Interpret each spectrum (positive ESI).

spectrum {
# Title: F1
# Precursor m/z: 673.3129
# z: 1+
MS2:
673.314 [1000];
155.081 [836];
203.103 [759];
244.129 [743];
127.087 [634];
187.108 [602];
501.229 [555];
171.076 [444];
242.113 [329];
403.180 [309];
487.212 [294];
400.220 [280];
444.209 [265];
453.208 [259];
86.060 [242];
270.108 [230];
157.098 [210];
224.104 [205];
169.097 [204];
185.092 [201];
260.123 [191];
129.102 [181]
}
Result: By mass alone: 171.076 C7H11N2O3+, 169.097 C8H13N2O2+, 157.098 C7H13N2O2+, 155.081 C7H11N2O2+, 129.102 C6H13N2O+, 127.087 C6H11N2O+, 86.060 C4H8NO+. Retention time: 0.6 min.

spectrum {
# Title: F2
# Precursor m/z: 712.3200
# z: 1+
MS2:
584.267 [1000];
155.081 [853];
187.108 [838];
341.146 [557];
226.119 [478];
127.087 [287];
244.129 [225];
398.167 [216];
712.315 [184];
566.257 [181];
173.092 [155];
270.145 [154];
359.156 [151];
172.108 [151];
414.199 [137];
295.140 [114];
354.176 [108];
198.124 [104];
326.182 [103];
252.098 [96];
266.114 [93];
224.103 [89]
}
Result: By mass alone: 173.092 C7H13N2O3+, 155.081 C7H11N2O2+, 127.087 C6H11N2O+. Retention time: 0.9 min.

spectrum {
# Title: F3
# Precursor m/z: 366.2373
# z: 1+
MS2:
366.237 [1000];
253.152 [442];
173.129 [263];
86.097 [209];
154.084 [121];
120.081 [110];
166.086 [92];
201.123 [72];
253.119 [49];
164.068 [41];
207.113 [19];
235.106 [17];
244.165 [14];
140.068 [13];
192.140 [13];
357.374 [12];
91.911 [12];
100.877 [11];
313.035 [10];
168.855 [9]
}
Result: Ion C17H33N3NaO4+, likely [M+Na]+ of C17H33N3O4; structure open. Confidence 0.88. Retention time: 2.4 min.
Peak assignments: 366.237 = C17H33N3NaO4+ (precursor); 253.152 = C11H22N2NaO3+; 201.123 = C9H17N2O3+; 173.129 = C8H17N2O2+; 166.086 = C9H12NO2+; 164.068 = C7H11NNaO2+; 154.084 = C6H13NNaO2+; 120.081 = C8H10N+; 86.097 = C5H12N+

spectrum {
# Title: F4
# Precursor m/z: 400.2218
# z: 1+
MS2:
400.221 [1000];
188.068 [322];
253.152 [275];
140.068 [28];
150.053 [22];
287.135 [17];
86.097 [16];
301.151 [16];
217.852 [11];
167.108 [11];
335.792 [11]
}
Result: Tentatively Ile-Val-Phe, CCC(C)C(N)C(=O)NC(C(=O)NC(Cc1ccccc1)C(=O)O)C(C)C or a related isomer (C20H31N3O4, [M+Na]+). Class: Polypeptides. This ion alone may not settle the call. Confidence 0.51. Retention time: 2.6 min.
Peak assignments: 400.221 = C20H31N3NaO4+ (precursor); 253.152 = C11H22N2NaO3+; 188.068 = C9H11NNaO2+; 150.053 = C6H9NNaO2+; 140.068 = C5H11NNaO2+; 86.097 = C5H12N+

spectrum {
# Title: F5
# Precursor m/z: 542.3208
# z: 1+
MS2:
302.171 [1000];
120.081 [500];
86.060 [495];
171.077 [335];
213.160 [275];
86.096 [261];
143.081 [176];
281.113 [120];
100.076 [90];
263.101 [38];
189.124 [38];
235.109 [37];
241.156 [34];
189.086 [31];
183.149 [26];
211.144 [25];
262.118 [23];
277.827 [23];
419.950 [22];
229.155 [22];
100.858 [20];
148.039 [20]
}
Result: By mass alone: 171.077 C7H11N2O3+, 143.081 C6H11N2O2+, 120.081 C8H10N+, 100.076 C5H10NO+, 86.096 C5H12N+, 86.060 C4H8NO+. Retention time: 2.6 min.

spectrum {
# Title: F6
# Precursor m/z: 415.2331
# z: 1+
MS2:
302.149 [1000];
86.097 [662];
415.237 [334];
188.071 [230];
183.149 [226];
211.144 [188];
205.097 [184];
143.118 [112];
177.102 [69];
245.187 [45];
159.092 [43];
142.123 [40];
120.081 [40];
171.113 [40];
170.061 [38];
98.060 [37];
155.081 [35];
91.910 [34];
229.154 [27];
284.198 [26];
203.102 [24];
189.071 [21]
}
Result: Tentatively CC(C)CC(N)C(=O)N1CCCC1C(=O)NC(Cc1c[nH]c2ccccc12)C(=O)O or a related isomer (C22H30N4O4, [M+H]+). Class: Carboxylic acids and derivatives. Confidence 0.51. Retention time: 2.7 min.
Peak assignments: 415.237 = C22H31N4O4+ (precursor); 302.149 = C16H20N3O3+; 245.187 = C12H25N2O3+; 211.144 = C11H19N2O2+; 205.097 = C11H13N2O2+; 188.071 = C11H10NO2+; 183.149 = C10H19N2O+; 177.102 = C10H13N2O+; 159.092 = C10H11N2+; 143.118 = C7H15N2O+; 142.123 = C8H16NO+; 86.097 = C5H12N+
Ranked candidates for C22H30N4O4 [M+H]+: CC(C)CC(N)C(=O)N1CCCC1C(=O)NC(Cc1c[nH]c2ccccc12)C(=O)O, p=25%; CCC(C)C(N)C(=O)N1CCCC1C(=O)NC(Cc1c[nH]c2ccccc12)C(=O)O, p=18%; something else, p=57%

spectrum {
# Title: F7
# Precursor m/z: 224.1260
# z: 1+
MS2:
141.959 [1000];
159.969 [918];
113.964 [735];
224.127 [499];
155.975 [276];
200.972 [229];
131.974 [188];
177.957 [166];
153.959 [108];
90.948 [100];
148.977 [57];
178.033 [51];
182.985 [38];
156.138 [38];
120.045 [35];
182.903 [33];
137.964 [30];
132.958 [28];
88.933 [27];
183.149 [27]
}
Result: Likely inorganic or metal-containing ion. Confidence 0.80. Retention time: 2.9 min.

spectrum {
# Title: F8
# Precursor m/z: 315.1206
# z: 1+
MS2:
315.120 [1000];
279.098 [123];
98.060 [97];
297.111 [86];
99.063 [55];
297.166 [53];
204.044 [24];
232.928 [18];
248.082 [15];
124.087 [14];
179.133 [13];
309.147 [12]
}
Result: Losses from the precursor: H2O to 297.111. By mass alone: 124.087 C6H10N3+, 98.060 C5H8NO+. Retention time: 3.0 min.

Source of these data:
Species: Pseudomonas sp. 1606 and Bacillus
Instrument: Q Exactive
Study design: Interaction between Pseudomonas sp. 1606 and Bacillus velezensis FZB42 grown on solid KB medium. Monocultures, co-cultures with FZB42 and mutants, and interaction areas were sampled at 24 h and 48 h.
Preparation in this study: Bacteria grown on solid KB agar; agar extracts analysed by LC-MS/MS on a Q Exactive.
Sample metadata: time: 48 h; strain: FZB42
Title: Pseud Bac interaction
Repository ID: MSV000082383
